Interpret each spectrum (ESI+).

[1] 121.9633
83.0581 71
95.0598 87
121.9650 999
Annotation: Reads as inorganic or metal-containing ion. This scan alone may not settle the call. Retention 613 s.

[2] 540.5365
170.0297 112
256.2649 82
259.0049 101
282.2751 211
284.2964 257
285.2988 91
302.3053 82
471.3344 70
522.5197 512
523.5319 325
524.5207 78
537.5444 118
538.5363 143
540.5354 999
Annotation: Not annotated. Retention 615 s.

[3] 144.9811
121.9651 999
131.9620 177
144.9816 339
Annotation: Reads as inorganic or metal-containing ion. Retention 616 s.

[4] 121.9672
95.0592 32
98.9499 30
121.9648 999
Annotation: Reads as inorganic or metal-containing ion. This scan alone may not settle the call. Retention 619 s.

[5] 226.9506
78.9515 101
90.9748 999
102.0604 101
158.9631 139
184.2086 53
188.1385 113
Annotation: Reads as inorganic or metal-containing ion. Retention 620 s.

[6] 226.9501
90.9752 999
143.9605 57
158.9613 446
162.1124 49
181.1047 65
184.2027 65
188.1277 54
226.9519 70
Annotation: Reads as salt cluster ion (C3H3O6Na4+). Retention 622 s.

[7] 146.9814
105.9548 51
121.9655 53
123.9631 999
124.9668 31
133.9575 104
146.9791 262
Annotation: Reads as inorganic or metal-containing ion. Retention 626 s.

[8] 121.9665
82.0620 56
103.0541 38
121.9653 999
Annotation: Reads as inorganic or metal-containing ion. This scan alone may not settle the call. Retention 629 s.

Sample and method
Sample origin: Homo sapiens
MS platform: maXis
Study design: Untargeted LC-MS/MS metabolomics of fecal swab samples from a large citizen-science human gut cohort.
Clinical group: unhealthy (not otherwise specified)
Material: feces
Extract: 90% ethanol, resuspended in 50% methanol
Study: AmericanGut3K dataset
Accession: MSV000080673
